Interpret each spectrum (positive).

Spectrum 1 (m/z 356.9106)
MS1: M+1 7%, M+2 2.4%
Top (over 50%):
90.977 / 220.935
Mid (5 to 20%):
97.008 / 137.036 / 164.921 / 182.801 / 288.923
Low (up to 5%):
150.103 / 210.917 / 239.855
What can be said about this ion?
Reads as inorganic or metal-containing ion. This scan alone may not settle the call. RT = 2014 s Energy setting: 27.5.

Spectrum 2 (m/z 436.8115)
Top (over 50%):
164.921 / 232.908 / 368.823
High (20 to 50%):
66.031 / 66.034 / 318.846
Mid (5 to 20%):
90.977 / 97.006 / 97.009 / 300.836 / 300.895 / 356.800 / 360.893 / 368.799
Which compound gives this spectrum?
Reads as inorganic or metal-containing ion. The spectrum may be mixed. RT = 2014 s Energy setting: 27.5.

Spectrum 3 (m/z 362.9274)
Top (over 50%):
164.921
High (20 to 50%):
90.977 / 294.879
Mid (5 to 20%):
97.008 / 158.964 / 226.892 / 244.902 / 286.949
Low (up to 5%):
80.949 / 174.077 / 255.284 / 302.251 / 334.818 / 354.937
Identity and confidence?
Reads as inorganic or metal-containing ion. The spectrum may be mixed. RT = 2015 s Energy setting: 27.5.

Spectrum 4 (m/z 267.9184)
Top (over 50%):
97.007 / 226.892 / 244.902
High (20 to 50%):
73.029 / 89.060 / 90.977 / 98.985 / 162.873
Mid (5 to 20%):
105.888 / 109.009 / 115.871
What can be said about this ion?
Reads as inorganic or metal-containing ion. The spectrum may be mixed. RT = 2015 s Energy setting: 27.5.

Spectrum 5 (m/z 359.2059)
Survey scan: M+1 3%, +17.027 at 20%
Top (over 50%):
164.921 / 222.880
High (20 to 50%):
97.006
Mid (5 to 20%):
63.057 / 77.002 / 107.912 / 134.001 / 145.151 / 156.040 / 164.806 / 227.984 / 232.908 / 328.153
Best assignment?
Best ion formula, uncertain: C21H28NO4+. The selected precursor is its M+1 isotope peak. RT = 2015 s Energy setting: 27.5.

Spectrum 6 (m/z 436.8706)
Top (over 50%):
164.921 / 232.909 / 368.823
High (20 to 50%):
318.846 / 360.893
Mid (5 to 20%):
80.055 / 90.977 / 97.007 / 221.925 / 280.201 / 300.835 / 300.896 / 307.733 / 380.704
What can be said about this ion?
Reads as inorganic or metal-containing ion. The spectrum may be mixed. RT = 2015 s Energy setting: 27.5.

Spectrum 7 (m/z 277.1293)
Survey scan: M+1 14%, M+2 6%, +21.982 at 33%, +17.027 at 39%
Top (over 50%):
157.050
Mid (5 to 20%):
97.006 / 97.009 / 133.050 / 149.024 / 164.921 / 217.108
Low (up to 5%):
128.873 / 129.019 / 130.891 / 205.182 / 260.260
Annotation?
Likely Triethyl citrate, CCOC(=O)CC(O)(CC(=O)OCC)C(=O)OCC (C12H20O7, [M+H]+). Class: Carboxylic acids and derivatives. RT = 2015 s Energy setting: 27.5.
Possible structures for C12H20O7 [M+H]+ (probability): 84% Triethyl citrate, CCOC(=O)CC(O)(CC(=O)OCC)C(=O)OCC; 16% none of these

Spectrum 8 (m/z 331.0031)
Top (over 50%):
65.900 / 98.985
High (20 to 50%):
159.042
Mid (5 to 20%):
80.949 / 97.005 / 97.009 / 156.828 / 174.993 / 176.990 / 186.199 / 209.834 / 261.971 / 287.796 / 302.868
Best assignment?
Reads as inorganic or metal-containing ion. The spectrum may be mixed. RT = 2015 s Energy setting: 27.5.

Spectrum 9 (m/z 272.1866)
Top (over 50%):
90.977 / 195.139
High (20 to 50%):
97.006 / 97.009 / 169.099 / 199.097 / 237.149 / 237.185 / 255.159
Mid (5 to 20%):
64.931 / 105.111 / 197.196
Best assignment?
Mass differences fit NH3 to 255.159, H2O + NH3 to 237.149. The spectrum may be mixed. RT = 2016 s Energy setting: 27.5.

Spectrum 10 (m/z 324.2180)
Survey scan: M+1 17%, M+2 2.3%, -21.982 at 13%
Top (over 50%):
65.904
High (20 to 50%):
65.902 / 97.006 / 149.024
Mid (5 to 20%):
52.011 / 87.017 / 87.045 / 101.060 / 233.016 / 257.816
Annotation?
The ion is C18H30NO4+. This scan alone may not settle the call. Some main peaks are unassigned, so the spectrum may be mixed. RT = 2017 s Energy setting: 27.5.

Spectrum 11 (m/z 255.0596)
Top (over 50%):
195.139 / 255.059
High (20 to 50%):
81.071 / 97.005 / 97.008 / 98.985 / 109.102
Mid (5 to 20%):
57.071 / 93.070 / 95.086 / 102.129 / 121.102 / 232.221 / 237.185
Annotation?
No confident match or formula. The spectrum may be mixed. RT = 2017 s Energy setting: 27.5.

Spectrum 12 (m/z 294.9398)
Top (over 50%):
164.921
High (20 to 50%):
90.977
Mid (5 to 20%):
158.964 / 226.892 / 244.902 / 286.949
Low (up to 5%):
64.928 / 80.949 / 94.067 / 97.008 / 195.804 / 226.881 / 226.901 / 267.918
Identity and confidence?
Reads as inorganic or metal-containing ion. This scan alone may not settle the call. The spectrum may be mixed. RT = 2018 s Energy setting: 27.5.

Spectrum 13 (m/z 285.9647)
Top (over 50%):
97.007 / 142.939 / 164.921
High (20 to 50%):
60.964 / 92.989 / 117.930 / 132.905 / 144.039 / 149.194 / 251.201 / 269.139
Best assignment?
Reads as inorganic or metal-containing ion. This scan alone may not settle the call. The spectrum may be mixed. RT = 2018 s Energy setting: 27.5.

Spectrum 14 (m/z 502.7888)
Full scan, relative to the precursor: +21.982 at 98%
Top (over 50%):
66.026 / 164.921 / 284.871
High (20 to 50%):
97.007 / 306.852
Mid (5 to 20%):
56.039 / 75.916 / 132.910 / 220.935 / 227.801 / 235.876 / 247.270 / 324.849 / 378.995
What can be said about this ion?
Reads as inorganic or metal-containing ion. This scan alone may not settle the call. RT = 2019 s Energy setting: 27.5.

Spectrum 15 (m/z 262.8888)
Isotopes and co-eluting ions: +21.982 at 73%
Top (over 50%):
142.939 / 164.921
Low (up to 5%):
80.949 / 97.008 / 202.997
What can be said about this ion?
Reads as inorganic or metal-containing ion. RT = 2019 s Energy setting: 27.5.

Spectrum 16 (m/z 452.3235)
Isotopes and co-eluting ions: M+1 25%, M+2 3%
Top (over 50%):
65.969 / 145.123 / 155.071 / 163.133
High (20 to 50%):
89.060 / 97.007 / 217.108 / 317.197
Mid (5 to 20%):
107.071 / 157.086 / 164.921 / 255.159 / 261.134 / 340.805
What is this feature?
Main product ions: 163.133 C8H19O3+, 155.071 C8H11O3+, 145.123 C8H17O2+. Tentatively Bis[2-(2-butoxyethoxy)ethyl] hexandioate, CCCCOCCOCCOC(=O)CCCCC(=O)OCCOCCOCCCC (C22H42O8, [M+NH4]+). RT = 2020 s Energy setting: 27.5.
Possible structures for C22H42O8 [M+NH4]+ (probability): 68% Bis[2-(2-butoxyethoxy)ethyl] hexandioate, CCCCOCCOCCOC(=O)CCCCC(=O)OCCOCCOCCCC; 32% none of these

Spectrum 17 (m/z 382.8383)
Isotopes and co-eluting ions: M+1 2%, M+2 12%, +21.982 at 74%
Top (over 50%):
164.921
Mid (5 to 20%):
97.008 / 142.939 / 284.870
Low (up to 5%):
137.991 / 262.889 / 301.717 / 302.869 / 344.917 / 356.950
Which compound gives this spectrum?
Reads as inorganic or metal-containing ion. RT = 2020 s Energy setting: 27.5.

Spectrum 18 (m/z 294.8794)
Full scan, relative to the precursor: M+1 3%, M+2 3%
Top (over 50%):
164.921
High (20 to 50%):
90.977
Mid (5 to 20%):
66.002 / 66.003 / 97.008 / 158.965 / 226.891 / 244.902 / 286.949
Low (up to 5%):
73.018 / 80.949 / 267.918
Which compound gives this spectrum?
Reads as inorganic or metal-containing ion. RT = 2020 s Energy setting: 27.5.

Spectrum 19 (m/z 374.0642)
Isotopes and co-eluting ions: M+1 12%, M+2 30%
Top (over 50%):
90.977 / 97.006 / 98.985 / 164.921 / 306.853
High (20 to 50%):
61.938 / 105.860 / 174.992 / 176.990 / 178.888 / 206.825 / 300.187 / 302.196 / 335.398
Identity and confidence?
Reads as inorganic or metal-containing ion. This scan alone may not settle the call. RT = 2020 s Energy setting: 27.5.

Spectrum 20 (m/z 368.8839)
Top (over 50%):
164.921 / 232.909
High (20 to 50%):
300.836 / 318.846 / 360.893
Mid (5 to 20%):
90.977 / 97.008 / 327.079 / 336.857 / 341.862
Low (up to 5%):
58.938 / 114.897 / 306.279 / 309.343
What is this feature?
Reads as inorganic or metal-containing ion. The spectrum may be mixed. RT = 2021 s Energy setting: 27.5.

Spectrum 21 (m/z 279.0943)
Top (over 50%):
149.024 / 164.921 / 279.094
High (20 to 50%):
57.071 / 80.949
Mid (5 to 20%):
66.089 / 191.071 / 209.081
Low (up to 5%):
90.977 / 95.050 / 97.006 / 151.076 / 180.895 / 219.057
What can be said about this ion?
Best ion formula, uncertain: C18H16OP+. Some main peaks are unassigned, so the spectrum may be mixed. The spectrum may be mixed. RT = 2021 s Energy setting: 27.5.

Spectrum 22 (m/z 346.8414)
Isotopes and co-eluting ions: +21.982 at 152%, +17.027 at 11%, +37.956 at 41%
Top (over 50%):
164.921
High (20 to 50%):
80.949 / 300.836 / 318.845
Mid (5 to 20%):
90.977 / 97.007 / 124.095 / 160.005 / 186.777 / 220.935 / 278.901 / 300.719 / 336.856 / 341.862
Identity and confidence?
Reads as inorganic or metal-containing ion. RT = 2021 s Energy setting: 27.5.

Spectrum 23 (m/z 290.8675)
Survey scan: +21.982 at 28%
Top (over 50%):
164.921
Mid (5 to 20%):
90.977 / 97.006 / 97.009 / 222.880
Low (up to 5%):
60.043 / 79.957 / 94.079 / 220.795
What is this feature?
Reads as inorganic or metal-containing ion. RT = 2021 s Energy setting: 27.5.

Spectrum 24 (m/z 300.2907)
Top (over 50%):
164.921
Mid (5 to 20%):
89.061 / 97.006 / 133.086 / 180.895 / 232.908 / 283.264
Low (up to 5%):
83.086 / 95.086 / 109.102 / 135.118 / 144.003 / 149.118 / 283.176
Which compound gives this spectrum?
Best ion formula, uncertain: C18H38NO2+. Some main peaks are unassigned, so the spectrum may be mixed. The spectrum may be mixed. RT = 2022 s Energy setting: 27.5.

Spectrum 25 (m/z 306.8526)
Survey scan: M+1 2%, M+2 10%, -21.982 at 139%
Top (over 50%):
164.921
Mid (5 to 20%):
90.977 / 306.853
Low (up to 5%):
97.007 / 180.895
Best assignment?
Reads as inorganic or metal-containing ion. RT = 2022 s Energy setting: 27.5.

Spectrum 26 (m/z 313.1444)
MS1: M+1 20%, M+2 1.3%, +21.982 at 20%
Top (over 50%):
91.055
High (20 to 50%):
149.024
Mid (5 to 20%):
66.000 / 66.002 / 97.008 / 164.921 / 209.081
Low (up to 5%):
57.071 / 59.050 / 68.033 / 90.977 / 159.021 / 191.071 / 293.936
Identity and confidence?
[M+H]+ of C19H20O4; probably Benzyl butyl phthalate, CCCCOC(=O)c1ccccc1C(=O)OCc1ccccc1 or a near isomer. Class: Benzene and substituted derivatives. RT = 2023 s Energy setting: 27.5.
Possible structures for C19H20O4 [M+H]+ (probability): 80% Benzyl butyl phthalate, CCCCOC(=O)c1ccccc1C(=O)OCc1ccccc1; 20% none of these

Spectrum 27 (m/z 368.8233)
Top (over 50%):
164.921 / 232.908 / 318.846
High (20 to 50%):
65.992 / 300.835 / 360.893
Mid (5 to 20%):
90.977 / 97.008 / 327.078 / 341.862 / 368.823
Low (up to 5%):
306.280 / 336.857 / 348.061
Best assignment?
Reads as inorganic or metal-containing ion. The spectrum may be mixed. RT = 2023 s Energy setting: 27.5.

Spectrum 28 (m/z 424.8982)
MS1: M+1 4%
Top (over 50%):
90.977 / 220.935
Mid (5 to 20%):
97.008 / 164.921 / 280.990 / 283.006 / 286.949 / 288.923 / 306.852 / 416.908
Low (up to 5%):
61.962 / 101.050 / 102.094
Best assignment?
Reads as inorganic or metal-containing ion. This scan alone may not settle the call. RT = 2023 s Energy setting: 27.5.

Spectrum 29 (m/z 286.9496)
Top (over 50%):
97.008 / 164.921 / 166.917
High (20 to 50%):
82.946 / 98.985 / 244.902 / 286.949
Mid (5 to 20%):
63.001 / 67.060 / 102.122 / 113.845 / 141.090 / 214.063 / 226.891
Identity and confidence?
Reads as inorganic or metal-containing ion. The spectrum may be mixed. RT = 2023 s Energy setting: 27.5.

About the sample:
Source: Homo sapiens
Mass spectrometer: Thermo Q Exactive Orbitrap
Study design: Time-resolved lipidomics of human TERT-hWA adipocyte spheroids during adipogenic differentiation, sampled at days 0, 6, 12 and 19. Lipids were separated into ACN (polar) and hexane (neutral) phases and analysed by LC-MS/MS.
Strain: TERT-hWA
Treatment: adipogenic differentiation cocktail
Time: day 19
Extract: ACN phase
Method: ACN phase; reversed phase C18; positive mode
Material: Adipocyte spheroids
Study: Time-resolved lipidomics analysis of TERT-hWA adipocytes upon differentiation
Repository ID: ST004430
